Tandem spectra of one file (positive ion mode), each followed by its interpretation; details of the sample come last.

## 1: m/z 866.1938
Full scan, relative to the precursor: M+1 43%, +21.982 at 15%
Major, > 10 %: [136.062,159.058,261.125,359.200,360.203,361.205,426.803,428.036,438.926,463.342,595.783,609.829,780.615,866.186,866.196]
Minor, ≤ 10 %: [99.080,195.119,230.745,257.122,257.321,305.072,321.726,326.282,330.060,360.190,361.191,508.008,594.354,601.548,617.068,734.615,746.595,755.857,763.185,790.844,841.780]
[M+H]+ of C27H46N7O17P3S; a weak lead is hexanoyl-CoA, CCCCCC(=O)SCCNC(=O)CCNC(=O)C(O)C(C)(C)COP(=O)(O)OP(=O)(O)OCC1OC(n2cnc3c(N)ncnc32)C(O)C1OP(=O)(O)O or something close to it. (p = 0.53). Retention 7.9 min. Collision energy 15.
Ranked candidates for C27H46N7O17P3S [M+H]+: hexanoyl-CoA, CCCCCC(=O)SCCNC(=O)CCNC(=O)C(O)C(C)(C)COP(=O)(O)OP(=O)(O)OCC1OC(n2cnc3c(N)ncnc32)C(O)C1OP(=O)(O)O, p=33%; 4-methylpentanoyl-CoA, CC(C)CCC(=O)SCCNC(=O)CCNC(=O)C(O)C(C)(C)COP(=O)(O)OP(=O)(O)OCC1OC(n2cnc3c(N)ncnc32)C(O)C1OP(=O)(O)O, p=23%; CC(C)(COP(=O)(O)OP(=O)(O)OCC1OC(n2cnc3c(N)ncnc32)C(O)C1OP(=O)(O)O)C(O)C(=O)NCCC(=O)NCCSCCCCCC=O, p=8%; CCC(C)(C)C(=O)SCCNC(=O)CCNC(=O)C(O)C(C)(C)COP(=O)(O)OP(=O)(O)OCC1OC(n2cnc3c(N)ncnc32)C(O)C1OP(=O)(O)O, p=5%; CCC(CC)C(=O)SCCNC(=O)CCNC(=O)C(O)C(C)(C)COP(=O)(O)OP(=O)(O)OCC1OC(n2cnc3c(N)ncnc32)C(O)C1OP(=O)(O)O, p=5%; not listed, p=26%
Fragment ions: m/z 99.080 C6H11O+; m/z 866.186 precursor; m/z 866.196 precursor

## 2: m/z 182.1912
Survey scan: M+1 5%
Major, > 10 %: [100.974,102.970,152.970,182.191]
Ion formula C12H24N+; adduct and structure open. This scan alone may not settle the call. Some main peaks are unassigned, so the spectrum may be mixed. Retention 8.0 min. Collision energy 15.

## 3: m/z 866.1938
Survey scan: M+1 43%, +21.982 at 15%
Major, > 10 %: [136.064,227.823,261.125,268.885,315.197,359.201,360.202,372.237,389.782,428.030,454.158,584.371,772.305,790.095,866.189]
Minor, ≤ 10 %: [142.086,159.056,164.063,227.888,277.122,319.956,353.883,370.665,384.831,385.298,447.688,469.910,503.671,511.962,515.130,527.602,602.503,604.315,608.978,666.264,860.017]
[M+H]+ of C27H46N7O17P3S; a weak lead is hexanoyl-CoA, CCCCCC(=O)SCCNC(=O)CCNC(=O)C(O)C(C)(C)COP(=O)(O)OP(=O)(O)OCC1OC(n2cnc3c(N)ncnc32)C(O)C1OP(=O)(O)O or something close to it. Class: Fatty Acyls. (p = 0.53). Retention 7.9 min. Collision energy 15.
Ranked candidates for C27H46N7O17P3S [M+H]+: hexanoyl-CoA, CCCCCC(=O)SCCNC(=O)CCNC(=O)C(O)C(C)(C)COP(=O)(O)OP(=O)(O)OCC1OC(n2cnc3c(N)ncnc32)C(O)C1OP(=O)(O)O, p=25%; 4-methylpentanoyl-CoA, CC(C)CCC(=O)SCCNC(=O)CCNC(=O)C(O)C(C)(C)COP(=O)(O)OP(=O)(O)OCC1OC(n2cnc3c(N)ncnc32)C(O)C1OP(=O)(O)O, p=22%; CCC(C)(C)C(=O)SCCNC(=O)CCNC(=O)C(O)C(C)(C)COP(=O)(O)OP(=O)(O)OCC1OC(n2cnc3c(N)ncnc32)C(O)C1OP(=O)(O)O, p=8%; CCCC(C)C(=O)SCCNC(=O)CCNC(=O)C(O)C(C)(C)COP(=O)(O)OP(=O)(O)OCC1OC(n2cnc3c(N)ncnc32)C(O)C1OP(=O)(O)O, p=8%; CCC(CC)C(=O)SCCNC(=O)CCNC(=O)C(O)C(C)(C)COP(=O)(O)OP(=O)(O)OCC1OC(n2cnc3c(N)ncnc32)C(O)C1OP(=O)(O)O, p=8%; not listed, p=29%
Fragment ions: m/z 227.888 C2NO6P2S+; m/z 866.189 precursor

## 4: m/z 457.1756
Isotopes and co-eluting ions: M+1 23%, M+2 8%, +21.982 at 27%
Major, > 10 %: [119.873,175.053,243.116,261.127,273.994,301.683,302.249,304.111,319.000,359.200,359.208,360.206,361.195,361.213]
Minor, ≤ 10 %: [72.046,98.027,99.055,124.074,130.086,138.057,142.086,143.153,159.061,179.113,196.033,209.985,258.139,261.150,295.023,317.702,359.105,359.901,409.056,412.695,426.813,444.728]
C17H34N2O8PS+; most likely C17H33N2O8PS as [M+H]+. No structure assigned. (p = 0.75). Retention 8.1 min. Collision energy 15.
Ranked candidates for C17H33N2O8PS [M+H]+: hexanoyl-4'-phosphopantetheine, CCCCCC(=O)SCCNC(=O)CCNC(=O)C(O)C(C)(C)COP(=O)(O)O, p=48%; CCCCCC(=O)SCCNC(=O)C(C)NC(=O)C(O)C(C)(C)COP(=O)(O)O, p=4%; not listed, p=48%
Fragment ions: m/z 72.046 C3H6NO+; m/z 99.055 C4H7N2O+; m/z 124.074 C7H10NO+; m/z 130.086 C6H12NO2+; m/z 138.057 C4H12NO2S+; m/z 142.086 C7H12NO2+; m/z 143.153 C8H19N2+; m/z 359.200 C17H31N2O4S+ (loss of H3PO4); m/z 359.208 C17H32N2O4P+ (loss of H2O4S); m/z 361.213 C17H33N2O4S+ (loss of HO4P)

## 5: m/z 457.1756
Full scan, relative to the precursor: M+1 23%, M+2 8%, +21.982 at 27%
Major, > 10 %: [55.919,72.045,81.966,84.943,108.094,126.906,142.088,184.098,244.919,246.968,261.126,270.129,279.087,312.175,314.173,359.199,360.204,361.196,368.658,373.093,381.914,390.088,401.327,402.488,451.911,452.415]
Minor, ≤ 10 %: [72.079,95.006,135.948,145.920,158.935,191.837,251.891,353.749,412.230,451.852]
Ion formula probably C17H34N2O8PS+. This scan alone may not settle the call. Retention 8.1 min. Collision energy 15.

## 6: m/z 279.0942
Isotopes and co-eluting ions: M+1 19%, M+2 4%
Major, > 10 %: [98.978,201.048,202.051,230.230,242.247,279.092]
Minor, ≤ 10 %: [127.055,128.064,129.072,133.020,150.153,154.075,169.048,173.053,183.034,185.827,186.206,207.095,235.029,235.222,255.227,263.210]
Likely Triphenylphosphine oxide, O=P(c1ccccc1)(c1ccccc1)c1ccccc1 (C18H15OP, [M+H]+). Class: Benzene and substituted derivatives. (p = 0.71). Retention 8.0 min. Collision energy 15.
Ranked candidates for C18H15OP [M+H]+: Triphenylphosphine oxide, O=P(c1ccccc1)(c1ccccc1)c1ccccc1, p=71%; not listed, p=29%
Fragment ions: m/z 201.048 C12H10OP+ (*P(=O)(c1ccccc1)c1ccccc1); m/z 235.029 C15H8OP+ (loss of C3H8); m/z 279.092 precursor

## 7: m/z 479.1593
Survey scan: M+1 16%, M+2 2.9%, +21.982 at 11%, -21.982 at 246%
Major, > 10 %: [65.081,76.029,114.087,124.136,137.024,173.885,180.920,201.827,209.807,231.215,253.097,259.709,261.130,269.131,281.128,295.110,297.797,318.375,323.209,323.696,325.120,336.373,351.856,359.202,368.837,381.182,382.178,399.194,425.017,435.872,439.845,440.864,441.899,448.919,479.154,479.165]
Ion formula probably C17H33N2NaO8PS+. This ion alone may not settle the call. Retention 8.1 min. Collision energy 15.

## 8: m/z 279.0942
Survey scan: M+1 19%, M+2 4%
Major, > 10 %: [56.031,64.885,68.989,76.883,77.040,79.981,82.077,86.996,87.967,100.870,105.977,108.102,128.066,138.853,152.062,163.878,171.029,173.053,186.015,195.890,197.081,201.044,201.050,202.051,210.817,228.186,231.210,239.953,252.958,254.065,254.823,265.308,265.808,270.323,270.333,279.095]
Ion formula probably C18H16OP+. Some main peaks are unassigned, so the spectrum may be mixed. Retention 8.0 min. Collision energy 15.

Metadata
MS platform: Waters SYNAPT G2-S
